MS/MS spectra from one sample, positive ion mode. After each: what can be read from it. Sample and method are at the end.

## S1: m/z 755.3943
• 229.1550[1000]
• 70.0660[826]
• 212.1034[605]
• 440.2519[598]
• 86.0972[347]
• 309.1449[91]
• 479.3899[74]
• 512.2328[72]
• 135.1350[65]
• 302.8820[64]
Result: Ion C33H55N8O12+, likely [M+H]+ of C33H54N8O12; structure open. Retention time: 401 s.
Assigned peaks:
m/z 512.2328 C17H34N7O11+
m/z 309.1449 C15H21N2O5+
m/z 229.1550 C11H21N2O3+
m/z 212.1034 C9H14N3O3+
m/z 86.0972 C5H12N+
m/z 70.0660 C4H8N+

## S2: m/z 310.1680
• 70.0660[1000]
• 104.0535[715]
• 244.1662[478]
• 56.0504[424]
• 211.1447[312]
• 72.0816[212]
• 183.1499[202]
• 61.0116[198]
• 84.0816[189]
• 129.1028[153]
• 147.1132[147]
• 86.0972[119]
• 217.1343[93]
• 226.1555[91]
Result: Low-mass fragments fit 129.1028 C6H13N2O+, 86.0972 C5H12N+, 84.0816 C5H10N+. Possible markers: 84.0816 (lysine or pipecolate immonium). Formula: undetermined. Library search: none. Retention time: 390 s.

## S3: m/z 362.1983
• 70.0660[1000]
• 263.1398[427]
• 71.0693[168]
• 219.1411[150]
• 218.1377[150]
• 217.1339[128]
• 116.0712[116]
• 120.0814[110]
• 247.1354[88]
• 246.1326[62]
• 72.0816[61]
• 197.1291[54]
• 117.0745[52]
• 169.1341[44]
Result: Low-mass fragments fit 120.0814 C8H10N+, 116.0712 C5H10NO2+. Formula: undetermined. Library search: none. Retention time: 399 s.

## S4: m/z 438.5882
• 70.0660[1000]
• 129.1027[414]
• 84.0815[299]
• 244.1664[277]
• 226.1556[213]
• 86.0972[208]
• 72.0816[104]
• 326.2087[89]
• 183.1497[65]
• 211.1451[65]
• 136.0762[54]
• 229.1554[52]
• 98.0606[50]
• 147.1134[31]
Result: Low-mass fragments fit 136.0762 C8H10NO+, 129.1027 C6H13N2O+, 98.0606 C5H8NO+, 86.0972 C5H12N+, 84.0815 C5H10N+. Possible markers: 86.0972 (leucine or isoleucine immonium), 84.0815 (lysine or pipecolate immonium). Formula: undetermined. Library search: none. Retention time: 403 s.

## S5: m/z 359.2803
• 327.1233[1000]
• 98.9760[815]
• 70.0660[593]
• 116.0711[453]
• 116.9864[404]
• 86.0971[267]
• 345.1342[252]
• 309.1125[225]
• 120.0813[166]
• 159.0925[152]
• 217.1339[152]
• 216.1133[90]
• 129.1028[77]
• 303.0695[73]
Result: Low-mass fragments fit 159.0925 C10H11N2+, 129.1028 C6H13N2O+, 120.0813 C8H10N+, 116.0711 C5H10NO2+, 86.0971 C5H12N+. Possible markers: 159.0925 (tryptophan immonium), 120.0813 (phenylalanine immonium), 86.0971 (leucine or isoleucine immonium). Formula: undetermined. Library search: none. Retention time: 398 s.

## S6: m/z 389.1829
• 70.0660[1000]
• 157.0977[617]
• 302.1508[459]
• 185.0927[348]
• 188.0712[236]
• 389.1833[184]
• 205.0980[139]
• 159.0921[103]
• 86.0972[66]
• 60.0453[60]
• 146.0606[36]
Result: [M+H]+ of C19H24N4O5; a weak lead is NC(CO)C(=O)N1CCCC1C(=O)NC(Cc1c[nH]c2ccccc12)C(=O)O or something close to it. Class: Carboxylic acids and derivatives. Retention time: 377 s.
Structure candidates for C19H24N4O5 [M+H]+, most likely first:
NC(CO)C(=O)N1CCCC1C(=O)NC(Cc1c[nH]c2ccccc12)C(=O)O (0.57)
not listed (0.43)
Assigned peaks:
m/z 389.1833 precursor
m/z 302.1508 C16H20N3O3+ (C3H5NO2 lost)
m/z 205.0980 C11H13N2O2+
m/z 188.0712 C11H10NO2+
m/z 185.0927 C8H13N2O3+
m/z 159.0921 C10H11N2+
m/z 157.0977 C7H13N2O2+
m/z 86.0972 C5H12N+
m/z 70.0660 C4H8N+
m/z 60.0453 C2H6NO+

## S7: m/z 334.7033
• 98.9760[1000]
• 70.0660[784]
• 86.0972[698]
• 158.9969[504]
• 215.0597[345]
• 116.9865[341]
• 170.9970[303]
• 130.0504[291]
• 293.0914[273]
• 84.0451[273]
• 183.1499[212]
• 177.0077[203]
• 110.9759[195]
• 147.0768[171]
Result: Low-mass fragments fit 130.0504 C5H8NO3+, 86.0972 C5H12N+, 84.0451 C4H6NO+. Possible markers: 86.0972 (leucine or isoleucine immonium), 84.0451 (glutamate or glutamine fragment). Formula: undetermined. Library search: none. Retention time: 392 s.

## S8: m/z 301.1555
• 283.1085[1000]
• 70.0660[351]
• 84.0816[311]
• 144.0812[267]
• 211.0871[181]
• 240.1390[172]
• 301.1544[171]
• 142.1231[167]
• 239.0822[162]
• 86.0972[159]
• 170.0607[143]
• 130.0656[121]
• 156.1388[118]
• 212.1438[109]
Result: Low-mass fragments fit 144.0812 C10H10N+, 142.1231 C8H16NO+, 130.0656 C9H8N+, 86.0972 C5H12N+, 84.0816 C5H10N+. Possible markers: 86.0972 (leucine or isoleucine immonium), 84.0816 (lysine or pipecolate immonium). Formula: undetermined. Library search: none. Retention time: 412 s.

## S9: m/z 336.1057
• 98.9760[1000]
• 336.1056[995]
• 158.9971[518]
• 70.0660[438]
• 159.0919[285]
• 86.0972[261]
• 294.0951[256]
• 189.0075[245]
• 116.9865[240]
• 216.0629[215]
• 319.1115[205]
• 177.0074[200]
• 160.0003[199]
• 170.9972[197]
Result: Mass differences fit C2H2O to 294.0951. Low-mass fragments fit 159.0919 C10H11N2+, 86.0972 C5H12N+. Possible markers: 159.0919 (tryptophan immonium), 86.0972 (leucine or isoleucine immonium). Formula: undetermined. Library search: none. Retention time: 391 s.

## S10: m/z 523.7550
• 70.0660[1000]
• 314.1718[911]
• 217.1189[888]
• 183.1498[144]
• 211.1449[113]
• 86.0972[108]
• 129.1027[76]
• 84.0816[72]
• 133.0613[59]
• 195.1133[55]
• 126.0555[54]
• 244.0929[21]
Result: Low-mass fragments fit 129.1027 C6H13N2O+, 126.0555 C6H8NO2+, 86.0972 C5H12N+, 84.0816 C5H10N+. Formula: undetermined. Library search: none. Retention time: 378 s.

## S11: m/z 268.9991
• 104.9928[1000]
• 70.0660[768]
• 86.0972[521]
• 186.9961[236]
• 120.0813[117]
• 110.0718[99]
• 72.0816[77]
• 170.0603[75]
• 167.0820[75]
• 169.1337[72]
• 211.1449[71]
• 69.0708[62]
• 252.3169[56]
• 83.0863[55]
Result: Likely salt cluster ion: C6H9O6Na4+. Retention time: 396 s.

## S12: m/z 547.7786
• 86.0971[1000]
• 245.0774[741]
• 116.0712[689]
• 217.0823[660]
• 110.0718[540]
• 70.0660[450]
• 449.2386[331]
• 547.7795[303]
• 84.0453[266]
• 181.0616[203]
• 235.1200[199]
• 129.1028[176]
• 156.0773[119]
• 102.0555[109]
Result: Low-mass fragments fit 156.0773 C6H10N3O2+, 129.1028 C6H13N2O+, 116.0712 C5H10NO2+, 110.0718 C5H8N3+, 102.0555 C4H8NO2+, 86.0971 C5H12N+. Possible markers: 110.0718 (histidine immonium), 86.0971 (leucine or isoleucine immonium). Formula: undetermined. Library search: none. Retention time: 388 s.

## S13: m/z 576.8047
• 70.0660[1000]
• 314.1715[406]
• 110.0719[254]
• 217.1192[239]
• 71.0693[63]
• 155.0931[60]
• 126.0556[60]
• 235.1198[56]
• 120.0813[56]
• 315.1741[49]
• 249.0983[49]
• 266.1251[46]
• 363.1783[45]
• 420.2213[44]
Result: Low-mass fragments fit 155.0931 C6H11N4O+, 126.0556 C6H8NO2+, 120.0813 C8H10N+, 110.0719 C5H8N3+. Possible markers: 110.0719 (histidine immonium). Formula: undetermined. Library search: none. Retention time: 376 s.

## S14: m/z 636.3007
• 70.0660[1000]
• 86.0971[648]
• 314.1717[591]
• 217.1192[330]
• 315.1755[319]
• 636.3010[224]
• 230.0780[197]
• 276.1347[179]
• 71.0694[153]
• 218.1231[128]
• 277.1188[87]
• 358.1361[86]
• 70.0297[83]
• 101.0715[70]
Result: Low-mass fragments fit 101.0715 C4H9N2O+, 86.0971 C5H12N+. Possible markers: 86.0971 (leucine or isoleucine immonium). Formula: undetermined. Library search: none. Retention time: 386 s.

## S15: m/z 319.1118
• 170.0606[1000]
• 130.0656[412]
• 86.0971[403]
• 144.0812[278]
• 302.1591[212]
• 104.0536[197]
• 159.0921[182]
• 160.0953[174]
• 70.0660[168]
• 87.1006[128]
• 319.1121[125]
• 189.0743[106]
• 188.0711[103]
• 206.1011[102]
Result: Best ion formula, uncertain: C16H19N2O3S+. Retention time: 379 s.
Structure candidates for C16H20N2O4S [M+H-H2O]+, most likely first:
CSCCC(NC(=O)C(O)Cc1c[nH]c2ccccc12)C(=O)O (in silico) (0.18)
not listed (0.82)
Assigned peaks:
m/z 319.1121 precursor
m/z 206.1011 C12H16NS+
m/z 189.0743 C12H13S+
m/z 188.0711 C11H10NO2+
m/z 170.0606 C11H8NO+
m/z 159.0921 C10H11N2+
m/z 144.0812 C10H10N+
m/z 130.0656 C9H8N+
m/z 104.0536 C4H10NS+
m/z 86.0971 C5H12N+
m/z 70.0660 C4H8N+

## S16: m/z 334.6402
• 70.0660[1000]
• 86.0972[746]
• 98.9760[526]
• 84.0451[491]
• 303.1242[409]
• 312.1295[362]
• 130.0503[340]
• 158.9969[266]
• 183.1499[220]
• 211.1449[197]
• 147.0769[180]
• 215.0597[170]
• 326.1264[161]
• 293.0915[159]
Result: Low-mass fragments fit 130.0503 C5H8NO3+, 86.0972 C5H12N+, 84.0451 C4H6NO+. Possible markers: 86.0972 (leucine or isoleucine immonium), 84.0451 (glutamate or glutamine fragment). Formula: undetermined. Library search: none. Retention time: 379 s.

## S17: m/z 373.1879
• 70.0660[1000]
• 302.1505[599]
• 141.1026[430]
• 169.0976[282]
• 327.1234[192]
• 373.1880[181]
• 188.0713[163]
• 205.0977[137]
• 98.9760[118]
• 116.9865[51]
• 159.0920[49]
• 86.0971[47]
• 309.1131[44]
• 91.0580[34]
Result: [M+H]+ of C19H24N4O4; a weak lead is CC(N)C(=O)N1CCCC1C(=O)NC(Cc1c[nH]c2ccccc12)C(=O)O or something close to it. Class: Carboxylic acids and derivatives. Retention time: 391 s.
Structure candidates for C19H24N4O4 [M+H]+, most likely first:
CC(N)C(=O)N1CCCC1C(=O)NC(Cc1c[nH]c2ccccc12)C(=O)O (0.52)
not listed (0.48)
Assigned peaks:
m/z 373.1880 precursor
m/z 327.1234 C17H17N3O4+•
m/z 302.1505 C16H20N3O3+ (C3H5NO lost)
m/z 205.0977 C11H13N2O2+
m/z 188.0713 C11H10NO2+
m/z 169.0976 C8H13N2O2+
m/z 159.0920 C10H11N2+
m/z 141.1026 C7H13N2O+
m/z 86.0971 C5H12N+
m/z 70.0660 C4H8N+

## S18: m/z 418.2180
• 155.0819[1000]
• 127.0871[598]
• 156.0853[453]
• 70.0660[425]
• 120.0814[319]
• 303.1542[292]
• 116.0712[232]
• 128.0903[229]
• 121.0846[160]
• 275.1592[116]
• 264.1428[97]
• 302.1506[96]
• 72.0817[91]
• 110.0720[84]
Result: Ion C21H29N4O5+, likely [M+H]+ of C21H28N4O5; structure open. Class: Polypeptides. The selected precursor is its M+1 isotope peak. Retention time: 405 s.

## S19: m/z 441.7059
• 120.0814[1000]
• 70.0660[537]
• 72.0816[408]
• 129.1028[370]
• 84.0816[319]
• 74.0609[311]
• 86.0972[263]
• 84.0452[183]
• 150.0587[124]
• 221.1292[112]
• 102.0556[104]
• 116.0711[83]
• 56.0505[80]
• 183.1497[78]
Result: Low-mass fragments fit 129.1028 C6H13N2O+, 120.0814 C8H10N+, 116.0711 C5H10NO2+, 102.0556 C4H8NO2+, 86.0972 C5H12N+, 84.0816 C5H10N+. Possible markers: 120.0814 (phenylalanine immonium), 86.0972 (leucine or isoleucine immonium), 84.0816 (lysine or pipecolate immonium). Formula: undetermined. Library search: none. Retention time: 410 s.

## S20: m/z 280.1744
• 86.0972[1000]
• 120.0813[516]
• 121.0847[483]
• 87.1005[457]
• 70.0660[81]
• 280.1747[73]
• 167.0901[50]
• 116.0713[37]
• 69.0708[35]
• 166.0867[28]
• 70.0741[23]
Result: Best ion formula, uncertain: C15H23N2O3+. The selected precursor is its M+1 isotope peak. Retention time: 401 s.

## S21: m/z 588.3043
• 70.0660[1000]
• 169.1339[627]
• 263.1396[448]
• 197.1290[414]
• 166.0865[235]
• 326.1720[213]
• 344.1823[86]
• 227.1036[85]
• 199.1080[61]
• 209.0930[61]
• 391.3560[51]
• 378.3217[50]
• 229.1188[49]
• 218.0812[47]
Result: [M+H]+ of C29H41N5O8; a weak lead is CC(C)C(NC(=O)C1CCCN1)C(=O)NC(CCC(=O)O)C(=O)N1CCCC1C(=O)NC(Cc1ccccc1)C(=O)O or something close to it. Retention time: 387 s.
Structure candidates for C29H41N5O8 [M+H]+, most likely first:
CC(C)C(NC(=O)C1CCCN1)C(=O)NC(CCC(=O)O)C(=O)N1CCCC1C(=O)NC(Cc1ccccc1)C(=O)O (0.34)
CC(C)C(N)C(=O)N1CCCC1C(=O)NC(CCC(=O)O)C(=O)N1CCCC1C(=O)NC(Cc1ccccc1)C(=O)O (in silico) (0.06)
not listed (0.60)
Assigned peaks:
m/z 344.1823 C15H26N3O6+
m/z 326.1720 C15H24N3O5+
m/z 263.1396 C14H19N2O3+
m/z 229.1188 C10H17N2O4+
m/z 227.1036 C10H15N2O4+
m/z 218.0812 C12H12NO3+
m/z 209.0930 C10H13N2O3+
m/z 199.1080 C9H15N2O3+
m/z 197.1290 C10H17N2O2+
m/z 169.1339 C9H17N2O+
m/z 166.0865 C9H12NO2+
m/z 70.0660 C4H8N+

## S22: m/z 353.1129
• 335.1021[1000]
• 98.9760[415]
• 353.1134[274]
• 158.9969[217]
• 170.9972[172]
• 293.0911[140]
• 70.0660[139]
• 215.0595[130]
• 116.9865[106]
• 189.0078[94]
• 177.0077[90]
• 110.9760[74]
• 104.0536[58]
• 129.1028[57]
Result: Mass differences fit H2O to 335.1021, C2H4O2 to 293.0911. Low-mass fragments fit 129.1028 C6H13N2O+. Formula: undetermined. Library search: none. Retention time: 391 s.

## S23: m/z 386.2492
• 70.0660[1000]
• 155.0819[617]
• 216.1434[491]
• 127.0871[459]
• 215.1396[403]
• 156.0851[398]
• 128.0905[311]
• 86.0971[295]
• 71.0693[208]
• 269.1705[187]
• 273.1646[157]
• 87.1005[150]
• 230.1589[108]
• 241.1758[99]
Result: Ion C18H33N4O5+, likely [M+H]+ of C18H32N4O5; structure open. Class: Polypeptides. The selected precursor is its M+1 isotope peak. Retention time: 374 s.

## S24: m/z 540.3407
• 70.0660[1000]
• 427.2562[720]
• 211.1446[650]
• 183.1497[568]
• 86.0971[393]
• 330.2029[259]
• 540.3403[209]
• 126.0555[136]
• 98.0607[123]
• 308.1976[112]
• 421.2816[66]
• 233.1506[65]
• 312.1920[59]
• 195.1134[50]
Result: [M+H]+ of C26H45N5O7; a weak lead is CCC(C)C(N)C(=O)N1CCCC1C(=O)N1CCCC1C(=O)NC(CC(C)C)C(=O)NC(C(=O)O)C(C)O or something close to it. Class: Polypeptides. Retention time: 377 s.
Structure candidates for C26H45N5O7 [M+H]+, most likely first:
CCC(C)C(N)C(=O)N1CCCC1C(=O)N1CCCC1C(=O)NC(CC(C)C)C(=O)NC(C(=O)O)C(C)O (0.28)
CCC(C)C(N)C(=O)N1CCCC1C(=O)N1CCCC1C(=O)NC(C(=O)NC(C(=O)O)C(C)O)C(C)CC (in silico) (0.03)
CC(C)CC(N)C(=O)N1CCCC1C(=O)N1CCCC1C(=O)NC(CC(C)C)C(=O)NC(C(=O)O)C(C)O (in silico) (0.03)
not listed (0.66)
Assigned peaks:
m/z 540.3403 precursor
m/z 427.2562 C20H35N4O6+
m/z 421.2816 C22H37N4O4+
m/z 330.2029 C15H28N3O5+
m/z 312.1920 C15H26N3O4+
m/z 308.1976 C16H26N3O3+
m/z 233.1506 C10H21N2O4+
m/z 211.1446 C11H19N2O2+
m/z 195.1134 C10H15N2O2+
m/z 183.1497 C10H19N2O+
m/z 126.0555 C6H8NO2+
m/z 98.0607 C5H8NO+
m/z 86.0971 C5H12N+
m/z 70.0660 C4H8N+

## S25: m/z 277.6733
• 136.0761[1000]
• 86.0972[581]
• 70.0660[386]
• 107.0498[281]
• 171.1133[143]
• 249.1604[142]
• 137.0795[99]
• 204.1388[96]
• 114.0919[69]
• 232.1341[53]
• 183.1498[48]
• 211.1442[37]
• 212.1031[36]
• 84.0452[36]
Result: Formula: undetermined. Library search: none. Retention time: 397 s.

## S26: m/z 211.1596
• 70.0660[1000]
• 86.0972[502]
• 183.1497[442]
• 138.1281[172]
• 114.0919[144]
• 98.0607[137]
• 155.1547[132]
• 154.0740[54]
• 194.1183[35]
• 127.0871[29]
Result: Formula: undetermined. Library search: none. Retention time: 396 s.

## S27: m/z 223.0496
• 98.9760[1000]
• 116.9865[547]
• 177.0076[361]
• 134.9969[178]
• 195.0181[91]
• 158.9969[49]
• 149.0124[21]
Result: Likely calcium adduct ion: CaC6H15O6+. Retention time: 411 s.

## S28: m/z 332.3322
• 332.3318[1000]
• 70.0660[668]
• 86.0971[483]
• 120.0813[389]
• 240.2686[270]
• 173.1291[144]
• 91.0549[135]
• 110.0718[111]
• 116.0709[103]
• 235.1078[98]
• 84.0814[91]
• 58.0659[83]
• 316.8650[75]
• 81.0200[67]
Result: [M]+ of C23H42N; a weak lead is Benzyl-dimethyl-tetradecylammonium, CCCCCCCCCCCCCC[N+](C)(C)Cc1ccccc1 or something close to it. Class: Benzene and substituted derivatives. Retention time: 375 s.
Structure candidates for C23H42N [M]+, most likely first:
Benzyl-dimethyl-tetradecylammonium, CCCCCCCCCCCCCC[N+](C)(C)Cc1ccccc1 (0.35)
not listed (0.65)
Assigned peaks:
m/z 332.3318 precursor
m/z 240.2686 C16H34N+ (C7H8 lost)
m/z 120.0813 C8H10N+
m/z 91.0549 C7H7+
m/z 86.0971 C5H12N+
m/z 84.0814 C5H10N+
m/z 70.0660 C4H8N+
m/z 58.0659 C3H8N+

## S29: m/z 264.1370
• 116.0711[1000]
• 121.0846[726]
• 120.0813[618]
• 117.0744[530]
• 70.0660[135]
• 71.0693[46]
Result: Low-mass fragments fit 120.0813 C8H10N+, 116.0711 C5H10NO2+. Possible markers: 120.0813 (phenylalanine immonium). Formula: undetermined. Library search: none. Retention time: 397 s.

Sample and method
Sample origin: Bacillus amyloliquefaciens
Acquired on: Q Exactive
Preparation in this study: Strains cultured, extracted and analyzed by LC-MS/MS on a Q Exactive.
Strain: GZYCT-4
Project: Tiny Earth JGI strains Batch 1
Repository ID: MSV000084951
